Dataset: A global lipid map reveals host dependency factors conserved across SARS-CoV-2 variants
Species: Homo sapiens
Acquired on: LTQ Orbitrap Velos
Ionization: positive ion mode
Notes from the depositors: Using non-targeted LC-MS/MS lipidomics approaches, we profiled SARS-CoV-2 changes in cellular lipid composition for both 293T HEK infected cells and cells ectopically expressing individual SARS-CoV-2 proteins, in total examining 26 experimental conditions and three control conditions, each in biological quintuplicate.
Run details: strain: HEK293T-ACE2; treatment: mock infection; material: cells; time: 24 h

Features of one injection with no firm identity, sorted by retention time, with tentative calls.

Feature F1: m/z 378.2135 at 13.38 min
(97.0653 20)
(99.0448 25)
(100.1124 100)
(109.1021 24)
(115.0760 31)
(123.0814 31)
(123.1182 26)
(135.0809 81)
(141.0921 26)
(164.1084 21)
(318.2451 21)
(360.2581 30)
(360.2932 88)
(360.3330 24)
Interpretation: By mass alone: 164.1084 C10H14NO+, 141.0921 C8H13O2+, 135.0809 C9H11O+, 123.0814 C8H11O+, 115.0760 C6H11O2+, 109.1021 C8H13+, 100.1124 C6H14N+, 99.0448 C5H7O2+, 97.0653 C6H9O+. No confident formula. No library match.

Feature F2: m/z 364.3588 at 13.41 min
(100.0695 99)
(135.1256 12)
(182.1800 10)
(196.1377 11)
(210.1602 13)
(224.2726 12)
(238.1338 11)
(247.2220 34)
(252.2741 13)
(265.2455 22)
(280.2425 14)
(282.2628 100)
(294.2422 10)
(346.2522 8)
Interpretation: Ion formula probably C24H46NO+. This scan alone may not settle the call. Some main peaks are unassigned, so the spectrum may be mixed.

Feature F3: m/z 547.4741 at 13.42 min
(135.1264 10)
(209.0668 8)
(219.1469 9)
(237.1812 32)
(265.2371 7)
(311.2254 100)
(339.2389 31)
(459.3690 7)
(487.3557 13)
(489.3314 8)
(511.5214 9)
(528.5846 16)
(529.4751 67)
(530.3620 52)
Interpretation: Composition C35H63O4+; not identified further. This scan alone may not settle the call. Some main peaks are unassigned, so the spectrum may be mixed.

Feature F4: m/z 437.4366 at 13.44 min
(95.0859 45) <C7H11+>
(97.1016 78) <C7H13+>
(109.1017 100) <C8H13+>
(111.1174 97) <C8H15+>
(123.1174 75) <C9H15+>
(125.1331 39) <C9H17+>
(127.1123 22) <C8H15O+>
(137.1332 47) <C10H17+>
(139.1490 11) <C10H19+>
(149.1332 20) <C11H17+>
(151.1489 77) <C11H19+>
(165.1646 24) <C12H21+>
(191.1805 23) <C14H23+>
(193.1960 14) <C14H25+>
Interpretation: Ion C29H57O2+, likely [M+H]+ of C29H56O2; structure open. (p = 0.86)

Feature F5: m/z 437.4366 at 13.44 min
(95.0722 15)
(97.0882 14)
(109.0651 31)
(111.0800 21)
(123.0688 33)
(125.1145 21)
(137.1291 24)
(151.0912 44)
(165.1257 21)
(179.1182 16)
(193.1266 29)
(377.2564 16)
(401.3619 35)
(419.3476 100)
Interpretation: Composition C29H57O2+; not identified further. This scan alone may not settle the call. Some main peaks are unassigned, so the spectrum may be mixed.

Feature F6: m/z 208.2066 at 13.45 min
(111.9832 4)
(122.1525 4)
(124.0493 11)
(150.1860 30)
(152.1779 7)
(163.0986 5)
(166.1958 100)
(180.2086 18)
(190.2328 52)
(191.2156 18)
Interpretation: Ion formula probably C14H26N+. Some main peaks are unassigned, so the spectrum may be mixed.

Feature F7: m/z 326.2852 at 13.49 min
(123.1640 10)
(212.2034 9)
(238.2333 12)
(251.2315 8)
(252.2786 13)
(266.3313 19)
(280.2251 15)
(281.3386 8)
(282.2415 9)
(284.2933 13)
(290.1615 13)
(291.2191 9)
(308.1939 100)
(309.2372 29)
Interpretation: Ion formula probably C23H36N+. This scan alone may not settle the call. Some main peaks are unassigned, so the spectrum may be mixed.

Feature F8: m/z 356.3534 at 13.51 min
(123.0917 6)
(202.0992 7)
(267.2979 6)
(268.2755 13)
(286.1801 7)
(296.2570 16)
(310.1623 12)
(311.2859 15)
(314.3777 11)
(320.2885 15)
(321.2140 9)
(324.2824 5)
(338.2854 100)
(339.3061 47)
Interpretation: Ion formula probably C22H46NO2+. Some main peaks are unassigned, so the spectrum may be mixed.

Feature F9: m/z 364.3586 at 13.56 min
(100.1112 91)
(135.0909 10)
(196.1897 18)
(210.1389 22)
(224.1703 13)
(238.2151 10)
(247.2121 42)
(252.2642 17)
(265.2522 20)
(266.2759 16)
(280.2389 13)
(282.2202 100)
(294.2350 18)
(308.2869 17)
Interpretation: Ion formula probably C24H46NO+. This scan alone may not settle the call. Some main peaks are unassigned, so the spectrum may be mixed.

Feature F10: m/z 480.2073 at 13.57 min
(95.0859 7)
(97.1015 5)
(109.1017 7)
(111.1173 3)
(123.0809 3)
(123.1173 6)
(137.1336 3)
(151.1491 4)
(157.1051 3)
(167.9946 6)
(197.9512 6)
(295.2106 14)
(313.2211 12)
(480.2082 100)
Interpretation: By mass alone: 151.1491 C11H19+, 137.1336 C10H17+, 123.1173 C9H15+, 123.0809 C8H11O+, 111.1173 C8H15+, 109.1017 C8H13+, 97.1015 C7H13+, 95.0859 C7H11+. No confident formula. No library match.

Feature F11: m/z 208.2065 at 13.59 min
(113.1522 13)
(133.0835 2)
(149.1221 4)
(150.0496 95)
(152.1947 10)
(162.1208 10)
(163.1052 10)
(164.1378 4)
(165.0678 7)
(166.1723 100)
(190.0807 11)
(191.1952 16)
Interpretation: Composition C14H26N+; not identified further. Some main peaks are unassigned, so the spectrum may be mixed.

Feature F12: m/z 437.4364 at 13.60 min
(95.0859 48) <C7H11+>
(97.1016 92) <C7H13+>
(109.1017 98) <C8H13+>
(111.1173 100) <C8H15+>
(123.1174 85) <C9H15+>
(125.1330 45) <C9H17+>
(127.1123 25) <C8H15O+>
(137.1331 55) <C10H17+>
(139.1486 13) <C10H19+>
(149.1331 18) <C11H17+>
(151.1488 91) <C11H19+>
(165.1645 30) <C12H21+>
(191.1803 24) <C14H23+>
(193.1962 16) <C14H25+>
Interpretation: Ion C29H57O2+, likely [M+H]+ of C29H56O2; structure open. (p = 0.86)

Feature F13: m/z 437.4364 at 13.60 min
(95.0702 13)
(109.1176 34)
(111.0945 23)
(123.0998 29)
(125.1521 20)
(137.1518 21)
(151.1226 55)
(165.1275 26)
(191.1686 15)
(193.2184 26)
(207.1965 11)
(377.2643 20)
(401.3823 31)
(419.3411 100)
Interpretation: Composition C29H57O2+; not identified further. This scan alone may not settle the call. Some main peaks are unassigned, so the spectrum may be mixed.

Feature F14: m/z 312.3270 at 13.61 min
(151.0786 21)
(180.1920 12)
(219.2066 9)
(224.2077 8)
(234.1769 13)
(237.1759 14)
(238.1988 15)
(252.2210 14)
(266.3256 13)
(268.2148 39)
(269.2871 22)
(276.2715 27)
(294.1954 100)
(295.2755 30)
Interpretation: Ion formula probably C20H42NO+. This scan alone may not settle the call. Some main peaks are unassigned, so the spectrum may be mixed.

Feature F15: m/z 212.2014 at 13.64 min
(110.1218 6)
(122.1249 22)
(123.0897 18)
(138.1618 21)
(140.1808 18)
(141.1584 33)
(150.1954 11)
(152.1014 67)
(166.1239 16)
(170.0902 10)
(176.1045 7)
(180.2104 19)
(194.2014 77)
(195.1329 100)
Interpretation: Ion formula probably C13H26NO+. Some main peaks are unassigned, so the spectrum may be mixed.

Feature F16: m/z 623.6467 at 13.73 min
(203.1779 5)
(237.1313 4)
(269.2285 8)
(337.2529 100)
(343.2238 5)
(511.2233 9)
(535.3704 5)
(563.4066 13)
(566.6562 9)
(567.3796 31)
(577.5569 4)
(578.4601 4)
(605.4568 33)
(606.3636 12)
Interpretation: Ion formula probably C40H83N2O2+.

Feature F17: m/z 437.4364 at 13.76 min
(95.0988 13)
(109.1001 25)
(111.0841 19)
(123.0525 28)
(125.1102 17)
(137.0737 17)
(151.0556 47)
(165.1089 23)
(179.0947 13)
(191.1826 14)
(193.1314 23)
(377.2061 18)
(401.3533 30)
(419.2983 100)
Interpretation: Composition C29H57O2+; not identified further. This scan alone may not settle the call. Some main peaks are unassigned, so the spectrum may be mixed.

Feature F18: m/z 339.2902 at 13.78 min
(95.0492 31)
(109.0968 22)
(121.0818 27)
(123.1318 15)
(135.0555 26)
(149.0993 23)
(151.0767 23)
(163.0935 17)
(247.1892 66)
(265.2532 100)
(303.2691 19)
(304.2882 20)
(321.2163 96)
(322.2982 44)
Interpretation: Ion C21H39O3+, likely [M+H]+ of C21H38O3; structure open. Some main peaks are unassigned, so the spectrum may be mixed.

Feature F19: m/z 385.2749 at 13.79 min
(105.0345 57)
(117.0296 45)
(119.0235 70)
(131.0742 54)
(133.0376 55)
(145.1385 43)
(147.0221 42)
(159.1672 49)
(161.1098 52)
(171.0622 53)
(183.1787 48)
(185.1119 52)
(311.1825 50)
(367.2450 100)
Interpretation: Ion formula probably C25H37O3+. Some main peaks are unassigned, so the spectrum may be mixed.

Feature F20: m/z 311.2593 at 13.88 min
(95.0858 11) <C7H11+>
(97.1015 11) <C7H13+>
(109.1016 9) <C8H13+>
(111.1173 6) <C8H15+>
(121.1017 11) <C9H13+>
(123.1173 7) <C9H15+>
(135.1174 11) <C10H15+>
(137.1331 5) <C10H17+>
(149.1331 7) <C11H17+>
(219.2116 5) <C16H27+ (C3H8O3 lost)>
(237.2222 6) <C16H29O+ (C3H6O2 lost)>
(268.2647 5)
(282.2803 5)
(311.2600 100) <C19H35O3+ (precursor)>
Interpretation: Composition C19H35O3+; not identified further. (p = 1.00)

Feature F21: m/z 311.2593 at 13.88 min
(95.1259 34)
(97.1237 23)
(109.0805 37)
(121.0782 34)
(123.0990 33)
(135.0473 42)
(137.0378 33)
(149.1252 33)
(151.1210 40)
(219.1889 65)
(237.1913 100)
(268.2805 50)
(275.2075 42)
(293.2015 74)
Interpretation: Composition C19H35O3+; not identified further. This scan alone may not settle the call. Some main peaks are unassigned, so the spectrum may be mixed.

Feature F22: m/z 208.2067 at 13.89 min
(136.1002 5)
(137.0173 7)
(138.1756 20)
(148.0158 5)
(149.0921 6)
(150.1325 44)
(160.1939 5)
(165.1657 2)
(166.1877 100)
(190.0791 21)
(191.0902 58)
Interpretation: Ion formula probably C14H26N+. Some main peaks are unassigned, so the spectrum may be mixed.

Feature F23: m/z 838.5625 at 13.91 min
(179.0298 6)
(184.0740 100) <C5H15NO4P+>
(227.0429 6)
(255.2326 11) <C16H31O2+>
(262.8724 6)
(296.2378 6) <C21H30N+>
(370.9926 6)
(410.4234 7)
(510.3824 6) <C29H52NO6+>
(563.5165 6) <C33H72O4P+>
(644.0344 6)
(747.3675 6)
(755.4537 7)
(836.1107 6)
Interpretation: Ion formula probably C46H81NO10P+. Class: Glycerophospholipids. (p = 0.86)

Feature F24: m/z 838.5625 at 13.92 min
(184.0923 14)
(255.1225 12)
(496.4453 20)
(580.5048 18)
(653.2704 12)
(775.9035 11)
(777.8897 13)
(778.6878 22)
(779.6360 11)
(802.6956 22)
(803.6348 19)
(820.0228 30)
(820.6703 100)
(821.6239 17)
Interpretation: Ion formula probably C46H81NO10P+. Some main peaks are unassigned, so the spectrum may be mixed.

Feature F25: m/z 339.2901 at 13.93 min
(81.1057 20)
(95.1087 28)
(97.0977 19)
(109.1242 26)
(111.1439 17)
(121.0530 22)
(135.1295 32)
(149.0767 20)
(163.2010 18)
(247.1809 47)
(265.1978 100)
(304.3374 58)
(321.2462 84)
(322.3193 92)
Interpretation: Ion formula probably C21H39O3+. This scan alone may not settle the call. Some main peaks are unassigned, so the spectrum may be mixed.

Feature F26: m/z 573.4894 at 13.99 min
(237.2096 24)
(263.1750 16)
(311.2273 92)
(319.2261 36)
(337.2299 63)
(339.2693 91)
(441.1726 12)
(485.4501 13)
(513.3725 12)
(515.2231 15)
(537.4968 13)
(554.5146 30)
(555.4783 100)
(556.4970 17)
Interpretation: Ion formula probably C37H65O4+. Some main peaks are unassigned, so the spectrum may be mixed.

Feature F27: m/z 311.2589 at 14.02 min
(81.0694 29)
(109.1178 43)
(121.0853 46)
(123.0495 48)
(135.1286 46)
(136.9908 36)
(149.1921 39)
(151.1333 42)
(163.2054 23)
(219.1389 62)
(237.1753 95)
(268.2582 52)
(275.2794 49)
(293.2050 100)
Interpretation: Ion formula probably C19H35O3+. Some main peaks are unassigned, so the spectrum may be mixed.

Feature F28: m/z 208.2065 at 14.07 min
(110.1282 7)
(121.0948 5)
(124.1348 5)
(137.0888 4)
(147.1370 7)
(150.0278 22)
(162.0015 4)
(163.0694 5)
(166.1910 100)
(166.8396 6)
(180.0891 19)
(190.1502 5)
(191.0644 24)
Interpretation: Ion formula probably C14H26N+. Some main peaks are unassigned, so the spectrum may be mixed.

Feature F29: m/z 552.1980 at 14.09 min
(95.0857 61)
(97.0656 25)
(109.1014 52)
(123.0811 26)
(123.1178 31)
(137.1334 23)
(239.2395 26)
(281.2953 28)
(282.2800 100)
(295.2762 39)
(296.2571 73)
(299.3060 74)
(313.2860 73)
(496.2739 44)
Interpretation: By mass alone: 137.1334 C10H17+, 123.1178 C9H15+, 123.0811 C8H11O+, 109.1014 C8H13+, 97.0656 C6H9O+, 95.0857 C7H11+. No confident formula. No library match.
